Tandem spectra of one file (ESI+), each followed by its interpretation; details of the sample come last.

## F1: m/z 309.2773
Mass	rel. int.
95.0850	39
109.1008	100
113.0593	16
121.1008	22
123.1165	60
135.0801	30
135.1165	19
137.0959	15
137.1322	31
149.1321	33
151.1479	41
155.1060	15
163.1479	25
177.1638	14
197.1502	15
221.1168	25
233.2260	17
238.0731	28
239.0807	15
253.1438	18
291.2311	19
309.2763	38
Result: Small ions: 163.1479 C12H19+, 151.1479 C11H19+, 149.1321 C11H17+, 137.1322 C10H17+, 137.0959 C9H13O+, 135.1165 C10H15+, 123.1165 C9H15+, 121.1008 C9H13+, 109.1008 C8H13+, 95.0850 C7H11+. No confident formula. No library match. Elutes at 12.4 min.

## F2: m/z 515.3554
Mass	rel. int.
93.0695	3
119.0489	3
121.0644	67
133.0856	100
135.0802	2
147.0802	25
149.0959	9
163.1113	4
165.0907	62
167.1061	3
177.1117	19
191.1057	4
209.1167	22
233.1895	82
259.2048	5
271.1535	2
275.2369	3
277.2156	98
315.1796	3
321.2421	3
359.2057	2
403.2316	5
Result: Small ions: 149.0959 C10H13O+. No confident formula. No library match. Elutes at 13.7 min.

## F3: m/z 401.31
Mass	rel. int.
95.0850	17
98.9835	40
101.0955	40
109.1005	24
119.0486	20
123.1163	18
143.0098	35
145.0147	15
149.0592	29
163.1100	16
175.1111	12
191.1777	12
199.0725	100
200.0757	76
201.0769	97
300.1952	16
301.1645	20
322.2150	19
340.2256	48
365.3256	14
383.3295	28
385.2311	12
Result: Small ions: 123.1163 C9H15+, 109.1005 C8H13+, 95.0850 C7H11+. No confident formula. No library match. Elutes at 14.1 min.

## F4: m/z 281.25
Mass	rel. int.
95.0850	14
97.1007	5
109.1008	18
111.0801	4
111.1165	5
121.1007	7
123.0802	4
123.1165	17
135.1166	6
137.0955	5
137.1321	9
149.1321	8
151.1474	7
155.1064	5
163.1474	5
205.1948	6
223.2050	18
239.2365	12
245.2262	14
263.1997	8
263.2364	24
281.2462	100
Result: No confident formula. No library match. Elutes at 13.2 min.

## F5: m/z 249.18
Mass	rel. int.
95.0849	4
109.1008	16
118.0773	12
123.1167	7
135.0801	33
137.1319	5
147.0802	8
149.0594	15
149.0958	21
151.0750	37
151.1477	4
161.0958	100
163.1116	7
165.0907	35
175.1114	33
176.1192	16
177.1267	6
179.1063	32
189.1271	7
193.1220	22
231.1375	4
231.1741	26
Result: No confident formula. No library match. Elutes at 13.1 min.

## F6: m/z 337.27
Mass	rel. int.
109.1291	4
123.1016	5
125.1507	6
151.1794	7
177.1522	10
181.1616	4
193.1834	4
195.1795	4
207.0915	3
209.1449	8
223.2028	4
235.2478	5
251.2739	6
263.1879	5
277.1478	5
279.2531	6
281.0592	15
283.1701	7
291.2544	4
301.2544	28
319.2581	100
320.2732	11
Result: No confident formula. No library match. Elutes at 13.9 min.

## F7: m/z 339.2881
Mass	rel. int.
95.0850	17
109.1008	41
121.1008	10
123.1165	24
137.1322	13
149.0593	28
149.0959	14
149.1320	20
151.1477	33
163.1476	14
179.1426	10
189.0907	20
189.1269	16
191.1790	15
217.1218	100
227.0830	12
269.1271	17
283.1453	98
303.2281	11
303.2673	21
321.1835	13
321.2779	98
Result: Small ions: 163.1476 C12H19+, 151.1477 C11H19+, 149.1320 C11H17+, 137.1322 C10H17+, 123.1165 C9H15+, 121.1008 C9H13+, 109.1008 C8H13+, 95.0850 C7H11+. No confident formula. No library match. Elutes at 12.9 min.

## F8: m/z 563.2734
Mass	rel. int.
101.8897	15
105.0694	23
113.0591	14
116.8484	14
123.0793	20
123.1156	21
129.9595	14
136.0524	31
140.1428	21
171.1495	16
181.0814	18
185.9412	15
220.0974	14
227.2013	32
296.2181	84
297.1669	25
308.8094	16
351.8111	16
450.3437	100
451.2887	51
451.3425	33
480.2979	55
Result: Small ions: 171.1495 C9H19N2O+, 140.1428 C9H18N+, 105.0694 C8H9+. No confident formula. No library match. Elutes at 12.9 min.

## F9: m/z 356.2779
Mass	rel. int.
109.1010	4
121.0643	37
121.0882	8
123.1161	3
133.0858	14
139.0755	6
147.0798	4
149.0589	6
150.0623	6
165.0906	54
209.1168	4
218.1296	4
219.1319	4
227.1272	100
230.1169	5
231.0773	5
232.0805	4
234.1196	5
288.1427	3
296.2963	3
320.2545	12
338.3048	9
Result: Small ions: 133.0858 C6H13O3+. No confident formula. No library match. Elutes at 12.7 min.

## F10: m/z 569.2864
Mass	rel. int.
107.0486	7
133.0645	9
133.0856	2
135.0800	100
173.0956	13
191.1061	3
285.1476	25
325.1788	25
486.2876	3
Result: No confident formula. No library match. Elutes at 12.1 min.

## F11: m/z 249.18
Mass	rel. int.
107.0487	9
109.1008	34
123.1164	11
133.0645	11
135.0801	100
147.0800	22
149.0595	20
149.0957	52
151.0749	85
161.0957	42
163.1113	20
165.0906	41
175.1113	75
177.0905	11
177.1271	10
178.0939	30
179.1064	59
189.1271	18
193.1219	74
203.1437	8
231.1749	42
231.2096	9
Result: No confident formula. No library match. Elutes at 12.1 min.

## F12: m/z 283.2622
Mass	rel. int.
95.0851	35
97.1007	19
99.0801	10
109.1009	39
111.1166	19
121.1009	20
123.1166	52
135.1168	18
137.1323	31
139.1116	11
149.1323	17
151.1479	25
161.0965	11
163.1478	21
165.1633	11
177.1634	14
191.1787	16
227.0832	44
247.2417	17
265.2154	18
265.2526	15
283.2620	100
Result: Small ions: 165.1633 C12H21+, 151.1479 C11H19+, 139.1116 C9H15O+, 137.1323 C10H17+, 123.1166 C9H15+, 111.1166 C8H15+, 109.1009 C8H13+, 97.1007 C7H13+, 95.0851 C7H11+. No confident formula. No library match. Elutes at 13.8 min.

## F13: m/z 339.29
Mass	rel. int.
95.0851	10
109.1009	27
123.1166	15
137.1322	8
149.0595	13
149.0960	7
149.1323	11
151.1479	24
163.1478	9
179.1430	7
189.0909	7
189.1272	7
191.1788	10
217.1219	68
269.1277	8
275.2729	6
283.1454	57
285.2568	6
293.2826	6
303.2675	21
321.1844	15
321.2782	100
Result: Small ions: 163.1478 C12H19+, 151.1479 C11H19+, 149.1323 C11H17+, 137.1322 C10H17+, 123.1166 C9H15+, 109.1009 C8H13+, 95.0851 C7H11+. No confident formula. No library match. Elutes at 13.9 min.

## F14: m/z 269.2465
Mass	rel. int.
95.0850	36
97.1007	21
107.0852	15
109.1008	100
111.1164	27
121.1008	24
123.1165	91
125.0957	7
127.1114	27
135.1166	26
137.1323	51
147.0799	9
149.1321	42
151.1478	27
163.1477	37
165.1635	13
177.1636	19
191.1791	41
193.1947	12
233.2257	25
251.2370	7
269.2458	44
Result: Small ions: 165.1635 C12H21+, 151.1478 C11H19+, 137.1323 C10H17+, 123.1165 C9H15+, 111.1164 C8H15+, 109.1008 C8H13+, 97.1007 C7H13+, 95.0850 C7H11+. No confident formula. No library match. Elutes at 13.3 min.

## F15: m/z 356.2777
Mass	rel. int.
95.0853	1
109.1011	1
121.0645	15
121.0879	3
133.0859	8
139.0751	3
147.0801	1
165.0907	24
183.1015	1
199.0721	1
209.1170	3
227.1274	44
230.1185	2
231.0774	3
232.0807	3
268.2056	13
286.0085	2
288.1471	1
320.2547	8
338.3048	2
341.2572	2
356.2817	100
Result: Small ions: 133.0859 C6H13O3+. No confident formula. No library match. Elutes at 13.8 min.

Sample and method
Source: Homo sapiens
Mass spectrometer: LTQ Orbitrap Velos
Study design: Primary human microvascular endothelial cells were infected with icMERS-CoV or mock-treated, and lipids were profiled over a 0 to 48 h time course. The design compares infected cells with time-matched mock controls to capture the host lipidome response.
Sample metadata: method: lipidomics, positive mode, HSS T3 column, LTQ Orbitrap Velos; treatment: icMERS-CoV infection; extract: MPLEx chloroform phase (lipids); material: primary human microvascular endothelial cells; time: 48 h
Study: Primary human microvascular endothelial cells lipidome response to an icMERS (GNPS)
